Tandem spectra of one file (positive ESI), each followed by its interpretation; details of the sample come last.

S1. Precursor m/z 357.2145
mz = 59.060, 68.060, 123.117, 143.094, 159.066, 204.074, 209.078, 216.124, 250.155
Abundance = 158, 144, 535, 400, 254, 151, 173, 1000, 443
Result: Low-mass fragments fit 123.117 C9H15+, 59.060 C2H7N2+. The spectrum may be mixed. RT 110 s. CE 30.

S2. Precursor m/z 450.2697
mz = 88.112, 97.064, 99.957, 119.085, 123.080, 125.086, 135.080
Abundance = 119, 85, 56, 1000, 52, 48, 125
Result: Ranked ion formulas (unconfirmed): C21H40NO9+, score 0.88. If C21H40NO9+: peaks explained: 135.080 C9H11O+, 123.080 C8H11O+, 119.085 C9H11+, 97.064 C6H9O+. The spectrum may be mixed. RT 110 s. CE 30.

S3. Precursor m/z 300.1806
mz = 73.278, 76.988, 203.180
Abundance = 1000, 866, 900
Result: Ion formula probably C15H26NO5+. This scan alone may not settle the call. Some main peaks are unassigned, so the spectrum may be mixed. The spectrum may be mixed. RT 110 s. CE 30.

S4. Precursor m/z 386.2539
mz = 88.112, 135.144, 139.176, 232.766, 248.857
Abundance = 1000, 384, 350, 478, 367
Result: Ion formula probably C20H36NO6+. This scan alone may not settle the call. Some main peaks are unassigned, so the spectrum may be mixed. The spectrum may be mixed. RT 110 s. CE 30.

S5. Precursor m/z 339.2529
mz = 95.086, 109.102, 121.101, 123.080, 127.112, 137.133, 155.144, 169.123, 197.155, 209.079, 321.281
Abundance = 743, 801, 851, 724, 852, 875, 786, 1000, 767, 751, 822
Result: The ion is C20H35O4+. This scan alone may not settle the call. (p = 0.95) The spectrum may be mixed. RT 110 s. CE 30.
Annotated peaks: 155.144 C10H19O+; 137.133 C10H17+; 127.112 C8H15O+; 123.080 C8H11O+; 121.101 C9H13+; 109.102 C8H13+; 95.086 C7H11+

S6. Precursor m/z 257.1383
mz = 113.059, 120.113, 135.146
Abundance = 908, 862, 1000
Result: The ion is C13H21O5+. Another ion of the same compound would help confirm this. The spectrum may be mixed. RT 110 s. CE 30.

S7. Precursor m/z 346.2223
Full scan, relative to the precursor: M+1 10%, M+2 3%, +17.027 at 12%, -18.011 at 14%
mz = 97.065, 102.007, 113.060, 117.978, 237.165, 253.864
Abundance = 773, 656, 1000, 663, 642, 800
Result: Ion formula probably C17H32NO6+. This scan alone may not settle the call. (p = 0.72). RT 111 s. CE 30.
Annotated peaks: 117.978 C2NO5+; 113.060 C6H9O2+; 97.065 C6H9O+

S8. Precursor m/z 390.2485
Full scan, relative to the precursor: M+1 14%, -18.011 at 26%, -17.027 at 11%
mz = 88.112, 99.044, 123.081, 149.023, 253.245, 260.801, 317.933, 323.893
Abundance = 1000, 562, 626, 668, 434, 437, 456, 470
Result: Ion formula probably C19H36NO7+. This scan alone may not settle the call. (p = 0.74). RT 111 s. CE 30.
Annotated peaks: 149.023 C8H5O3+; 123.081 C8H11O+; 99.044 C5H7O2+; 88.112 C5H14N+

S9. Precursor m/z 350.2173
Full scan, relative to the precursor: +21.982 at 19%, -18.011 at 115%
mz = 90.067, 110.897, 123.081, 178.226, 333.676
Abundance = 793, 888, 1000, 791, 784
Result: The ion is C16H32NO7+. This scan alone may not settle the call. RT 111 s. CE 30.

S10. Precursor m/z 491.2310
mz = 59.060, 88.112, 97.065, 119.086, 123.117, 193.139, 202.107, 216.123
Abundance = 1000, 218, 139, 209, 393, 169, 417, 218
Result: Ranked ion formulas (unconfirmed): C26H36ClN2O5+, score 0.14. Low-mass fragments fit 123.117 C9H15+, 119.086 C9H11+, 97.065 C6H9O+, 88.112 C5H14N+, 59.060 C2H7N2+. The spectrum may be mixed. RT 111 s. CE 30.

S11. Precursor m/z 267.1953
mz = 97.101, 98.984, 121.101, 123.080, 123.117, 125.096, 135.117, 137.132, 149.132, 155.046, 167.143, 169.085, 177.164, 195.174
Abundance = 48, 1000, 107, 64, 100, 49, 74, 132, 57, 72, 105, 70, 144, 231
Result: The ion is C16H27O3+. Some main peaks are unassigned, so the spectrum may be mixed. The spectrum may be mixed. RT 111 s. CE 30.

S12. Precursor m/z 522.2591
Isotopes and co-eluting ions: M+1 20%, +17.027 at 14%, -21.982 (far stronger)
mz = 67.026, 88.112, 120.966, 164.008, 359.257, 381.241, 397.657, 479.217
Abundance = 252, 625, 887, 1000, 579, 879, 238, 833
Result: A weak lead: LPE 20:5, C25H42NO7P, [M+Na]+. (p = 0.51). RT 111 s. CE 30.
Annotated peaks: 479.217 C23H37NaO7P+ (C2H5N lost); 359.257 C23H35O3+; 164.008 C2H8NNaO4P+; 88.112 C5H14N+

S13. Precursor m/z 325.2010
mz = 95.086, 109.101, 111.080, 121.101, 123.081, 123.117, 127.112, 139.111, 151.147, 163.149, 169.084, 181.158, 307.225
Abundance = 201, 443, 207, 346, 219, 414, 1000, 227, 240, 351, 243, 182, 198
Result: Ion formula probably C18H29O5+. (p = 0.82) The spectrum may be mixed. RT 111 s. CE 30.
Annotated peaks: 181.158 C12H21O+; 163.149 C12H19+; 139.111 C9H15O+; 127.112 C8H15O+; 123.117 C9H15+; 123.081 C8H11O+; 121.101 C9H13+; 111.080 C7H11O+; 109.101 C8H13+; 95.086 C7H11+
Possible structures for C18H28O5 [M+H]+ (probability): Hymeglusin, CC(=CC(=O)O)C=C(C)CC(C)CCCCC1OC(=O)C1CO: 18%; none of these: 82%

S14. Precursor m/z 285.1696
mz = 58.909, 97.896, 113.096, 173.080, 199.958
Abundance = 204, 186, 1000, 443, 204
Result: Ion formula probably C15H25O5+. (p = 0.89) The spectrum may be mixed. RT 111 s. CE 30.
Annotated peaks: 173.080 C8H13O4+; 113.096 C7H13O+
Possible structures for C15H24O5 [M+H]+ (probability): CC1CC(COC(=O)OCC2CCC3OC3C2)CCO1: 5%; O=C(OCC1CCCC(O)C1)OCC1CCC2OC2C1: 5%; CC1CCC(COC(=O)OCC2CCC3OC3C2)CO1: 4%; Dihydroartemisinin, CC1CCC2C(C)C(O)OC3OC4(C)CCC1C32OO4: 4%; O=C(OCC1CCC(O)CC1)OCC1CCC2OC2C1: 4%; none of these: 78%

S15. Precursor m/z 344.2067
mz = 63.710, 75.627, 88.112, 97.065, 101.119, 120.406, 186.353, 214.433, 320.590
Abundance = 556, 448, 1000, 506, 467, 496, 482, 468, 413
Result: Ion formula probably C17H30NO6+. Another ion of the same compound would help confirm this. Some main peaks are unassigned, so the spectrum may be mixed. The spectrum may be mixed. RT 112 s. CE 30.

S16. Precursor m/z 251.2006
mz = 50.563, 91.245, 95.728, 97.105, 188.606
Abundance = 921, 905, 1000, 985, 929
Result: Ion formula probably C16H27O2+. Another ion of the same compound would help confirm this. Some main peaks are unassigned, so the spectrum may be mixed. The spectrum may be mixed. RT 112 s. CE 30.

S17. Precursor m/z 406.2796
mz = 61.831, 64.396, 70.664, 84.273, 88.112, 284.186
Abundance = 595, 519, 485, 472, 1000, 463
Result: Ion formula probably C20H40NO7+. Another ion of the same compound would help confirm this. Some main peaks are unassigned, so the spectrum may be mixed. The spectrum may be mixed. RT 112 s. CE 30.

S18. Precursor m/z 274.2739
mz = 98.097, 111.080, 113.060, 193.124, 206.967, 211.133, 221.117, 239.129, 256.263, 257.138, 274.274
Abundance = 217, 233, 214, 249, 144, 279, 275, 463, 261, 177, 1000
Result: Ion formula probably C16H36NO2+. The spectrum may be mixed. RT 112 s. CE 30.

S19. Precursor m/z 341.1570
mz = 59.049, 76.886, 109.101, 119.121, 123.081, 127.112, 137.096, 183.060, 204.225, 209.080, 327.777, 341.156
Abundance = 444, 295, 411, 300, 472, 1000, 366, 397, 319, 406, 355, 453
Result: Ion formula probably C15H26NaO7+. This spectrum alone may not be enough to confirm it. (p = 0.66) The spectrum may be mixed. RT 112 s. CE 30.
Annotated peaks: 341.156 precursor; 137.096 C9H13O+; 127.112 C8H15O+; 123.081 C8H11O+; 109.101 C8H13+; 59.049 C3H7O+

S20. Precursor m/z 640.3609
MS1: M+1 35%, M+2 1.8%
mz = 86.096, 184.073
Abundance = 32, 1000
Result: Ion formula probably C33H55NO9P+. RT 112 s. CE 30.
Annotated peaks: 184.073 C5H15NO4P+

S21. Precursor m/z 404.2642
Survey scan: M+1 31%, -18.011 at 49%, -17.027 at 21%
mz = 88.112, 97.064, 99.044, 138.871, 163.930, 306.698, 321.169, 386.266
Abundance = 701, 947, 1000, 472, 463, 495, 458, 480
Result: Ion formula probably C20H38NO7+. This scan alone may not settle the call. (p = 0.70). RT 112 s. CE 30.
Annotated peaks: 99.044 C5H7O2+; 97.064 C6H9O+; 88.112 C5H14N+

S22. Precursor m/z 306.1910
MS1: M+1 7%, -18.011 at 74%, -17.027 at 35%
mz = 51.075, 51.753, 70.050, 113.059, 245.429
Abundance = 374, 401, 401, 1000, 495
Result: Ion formula probably C14H28NO6+. RT 113 s. CE 30.

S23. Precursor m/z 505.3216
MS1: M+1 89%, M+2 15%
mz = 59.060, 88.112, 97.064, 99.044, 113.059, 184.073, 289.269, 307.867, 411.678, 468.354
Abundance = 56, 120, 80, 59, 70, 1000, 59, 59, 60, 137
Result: Low-mass fragments fit 113.059 C6H9O2+, 88.112 C5H14N+, 59.060 C2H7N2+. RT 113 s. CE 30.

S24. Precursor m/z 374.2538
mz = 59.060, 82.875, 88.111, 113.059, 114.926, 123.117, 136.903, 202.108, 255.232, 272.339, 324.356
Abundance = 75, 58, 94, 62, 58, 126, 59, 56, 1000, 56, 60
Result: Ion formula probably C19H36NO6+. (p = 0.60) The spectrum may be mixed. RT 113 s. CE 30.
Annotated peaks: 255.232 C16H31O2+; 202.108 C9H16NO4+; 123.117 C9H15+; 113.059 C6H9O2+; 88.111 C5H14N+

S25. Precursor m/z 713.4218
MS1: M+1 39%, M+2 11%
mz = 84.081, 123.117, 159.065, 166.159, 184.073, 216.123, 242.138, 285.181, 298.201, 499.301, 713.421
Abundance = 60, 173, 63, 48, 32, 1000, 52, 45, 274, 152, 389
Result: Ranked ion formulas (unconfirmed): C36H61N2O12+, score 0.59. If C36H61N2O12+: main product ions: 499.301 C25H43N2O8+, 298.201 C16H28NO4+, 285.181 C14H25N2O4+, 242.138 C12H20NO4+, 216.123 C10H18NO4+, 166.159 C11H20N+, 159.065 C7H11O4+, 123.117 C9H15+, 84.081 C5H10N+. RT 114 s. CE 30.

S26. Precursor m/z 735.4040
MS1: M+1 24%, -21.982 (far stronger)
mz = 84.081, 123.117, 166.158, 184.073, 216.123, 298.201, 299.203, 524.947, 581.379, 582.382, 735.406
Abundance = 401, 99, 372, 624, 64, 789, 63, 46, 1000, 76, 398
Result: Low-mass fragments fit 123.117 C9H15+, 84.081 C5H10N+. RT 114 s. CE 30.

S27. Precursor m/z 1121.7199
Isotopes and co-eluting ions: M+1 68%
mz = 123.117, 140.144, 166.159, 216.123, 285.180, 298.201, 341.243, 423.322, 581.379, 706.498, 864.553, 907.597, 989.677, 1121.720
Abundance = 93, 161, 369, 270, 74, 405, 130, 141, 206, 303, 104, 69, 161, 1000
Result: Losses from the precursor: C5H8O4 to 989.677. Low-mass fragments fit 166.159 C11H20N+, 140.144 C9H18N+, 123.117 C9H15+. RT 114 s. CE 30.

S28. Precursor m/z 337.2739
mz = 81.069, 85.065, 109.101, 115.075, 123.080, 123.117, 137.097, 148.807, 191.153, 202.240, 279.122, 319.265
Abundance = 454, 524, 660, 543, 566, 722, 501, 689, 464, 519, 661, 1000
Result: Ion formula probably C21H37O3+. The spectrum may be mixed. RT 114 s. CE 30.

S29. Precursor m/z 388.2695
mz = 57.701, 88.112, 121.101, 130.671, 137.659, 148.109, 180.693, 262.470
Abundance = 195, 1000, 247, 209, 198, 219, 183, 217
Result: Ion formula probably C20H38NO6+. This scan alone may not settle the call. (p = 0.71) The spectrum may be mixed. RT 114 s. CE 30.
Annotated peaks: 121.101 C9H13+; 88.112 C5H14N+

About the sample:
Organism or sample type: Caenorhabditis elegans
Mass spectrometer: Thermo Orbitrap ID-X Tribrid
Method: positive mode lipidomics, C18
Genotype: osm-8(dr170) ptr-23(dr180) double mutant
Time: day 1 adult
Material: whole worms (day 1 adults)
Medium: NGM plates with OP50, 51 mM NaCl
Sample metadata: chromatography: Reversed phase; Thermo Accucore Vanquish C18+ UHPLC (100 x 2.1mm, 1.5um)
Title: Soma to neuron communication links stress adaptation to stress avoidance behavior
